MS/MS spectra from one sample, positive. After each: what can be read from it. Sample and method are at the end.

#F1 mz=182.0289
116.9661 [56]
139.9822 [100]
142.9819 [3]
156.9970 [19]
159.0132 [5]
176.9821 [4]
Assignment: Reads as inorganic or metal-containing ion. Retention time: 1160 s.

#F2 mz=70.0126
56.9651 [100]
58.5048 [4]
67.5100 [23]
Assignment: Reads as inorganic or metal-containing ion. This scan alone may not settle the call. Retention time: 1161 s.

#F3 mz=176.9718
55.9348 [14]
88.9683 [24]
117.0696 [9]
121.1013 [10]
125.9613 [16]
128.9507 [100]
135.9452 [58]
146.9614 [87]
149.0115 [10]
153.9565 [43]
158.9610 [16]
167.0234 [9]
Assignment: Reads as inorganic or metal-containing ion. Retention time: 1161 s.

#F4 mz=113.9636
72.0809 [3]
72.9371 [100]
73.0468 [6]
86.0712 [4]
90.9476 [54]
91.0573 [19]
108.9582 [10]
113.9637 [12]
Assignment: Likely iron adduct ion: FeC2H4NO+. Retention time: 1163 s.

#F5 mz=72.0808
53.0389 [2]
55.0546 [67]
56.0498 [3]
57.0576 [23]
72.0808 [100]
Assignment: C4H10N+; most likely C4H9N as [M+H]+. No structure assigned. Retention time: 1163 s.
Possible structures (probability): Pyrrolidine, C1CCNC1 as [M+H]+, p=0.12 | 1-amino-2-methylpropan-2-ol, CC(C)(O)CN as [M+H-H2O]+, p=0.05 | none of these, p=0.83
Peaks: 55.0546 = C4H7+ | 72.0808 = C4H10N+ precursor

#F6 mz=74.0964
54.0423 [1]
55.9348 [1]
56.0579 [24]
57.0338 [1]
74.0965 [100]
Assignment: Ion formula C4H12N+; adduct and structure open. Retention time: 1165 s.

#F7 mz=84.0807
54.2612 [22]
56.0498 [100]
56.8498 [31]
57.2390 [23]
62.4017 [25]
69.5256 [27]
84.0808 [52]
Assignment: Ion formula C5H10N+; adduct and structure open. This scan alone may not settle the call. Retention time: 1166 s.

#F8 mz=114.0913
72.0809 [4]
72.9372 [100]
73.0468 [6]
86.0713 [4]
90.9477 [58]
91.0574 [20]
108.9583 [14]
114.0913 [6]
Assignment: Tentative composition C6H12NO+. Much of the strong signal is not assigned to this ion. Retention time: 1167 s.

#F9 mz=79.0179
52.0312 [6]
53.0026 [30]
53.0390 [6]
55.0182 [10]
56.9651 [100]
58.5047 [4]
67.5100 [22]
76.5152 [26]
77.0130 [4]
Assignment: Ion formula C5H3O+; adduct and structure open. Possibly formed in the source. Much of the strong signal is not assigned to this ion. Retention time: 1167 s.

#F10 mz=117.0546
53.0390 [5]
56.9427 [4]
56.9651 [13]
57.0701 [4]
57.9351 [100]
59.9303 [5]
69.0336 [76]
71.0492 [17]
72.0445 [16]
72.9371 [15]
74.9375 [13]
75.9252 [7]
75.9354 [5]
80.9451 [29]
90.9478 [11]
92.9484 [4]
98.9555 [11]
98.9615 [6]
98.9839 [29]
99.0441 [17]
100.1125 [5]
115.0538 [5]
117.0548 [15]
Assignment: C5H9O3+; most likely C5H8O3 as [M+H]+. No structure assigned. Retention time: 1168 s.

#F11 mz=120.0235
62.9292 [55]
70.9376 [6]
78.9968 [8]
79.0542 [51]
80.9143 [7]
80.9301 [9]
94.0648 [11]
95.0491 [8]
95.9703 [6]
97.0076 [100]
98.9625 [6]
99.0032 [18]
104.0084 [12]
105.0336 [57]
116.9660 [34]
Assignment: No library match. Formula: undetermined. Retention time: 1168 s.

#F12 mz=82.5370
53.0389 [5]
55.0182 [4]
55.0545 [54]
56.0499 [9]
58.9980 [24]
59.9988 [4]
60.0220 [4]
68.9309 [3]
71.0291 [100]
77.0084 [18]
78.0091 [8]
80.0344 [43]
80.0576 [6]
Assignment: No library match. Formula: undetermined. Retention time: 1169 s.

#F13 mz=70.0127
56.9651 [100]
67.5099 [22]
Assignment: Reads as inorganic or metal-containing ion. This scan alone may not settle the call. Retention time: 1169 s.

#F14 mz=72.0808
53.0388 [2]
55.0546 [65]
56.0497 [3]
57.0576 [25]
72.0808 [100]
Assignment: C4H10N+; most likely C4H9N as [M+H]+. No structure assigned. Retention time: 1170 s.
Possible structures (probability): Pyrrolidine, C1CCNC1 as [M+H]+, p=0.12 | 1-amino-2-methylpropan-2-ol, CC(C)(O)CN as [M+H-H2O]+, p=0.05 | none of these, p=0.83
Peaks: 55.0546 = C4H7+ | 72.0808 = C4H10N+ precursor

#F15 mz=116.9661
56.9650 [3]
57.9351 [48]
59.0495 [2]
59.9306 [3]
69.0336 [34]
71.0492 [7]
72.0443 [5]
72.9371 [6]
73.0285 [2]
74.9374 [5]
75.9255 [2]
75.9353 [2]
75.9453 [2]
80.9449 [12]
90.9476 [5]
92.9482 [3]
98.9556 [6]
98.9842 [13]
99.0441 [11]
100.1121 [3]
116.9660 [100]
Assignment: Reads as inorganic or metal-containing ion. Retention time: 1170 s.

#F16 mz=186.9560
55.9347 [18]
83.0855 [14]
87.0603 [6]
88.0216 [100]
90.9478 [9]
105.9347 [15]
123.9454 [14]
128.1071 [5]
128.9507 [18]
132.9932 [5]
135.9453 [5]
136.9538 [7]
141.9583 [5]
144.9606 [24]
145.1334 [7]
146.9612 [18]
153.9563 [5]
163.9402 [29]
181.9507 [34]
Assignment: Reads as inorganic or metal-containing ion. Retention time: 1170 s.

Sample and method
Source: Homo sapiens
Run details: treatment: smokers; material: urine; method: LC-MS/MS positive, data-dependent MS2 setting IE0
Dataset: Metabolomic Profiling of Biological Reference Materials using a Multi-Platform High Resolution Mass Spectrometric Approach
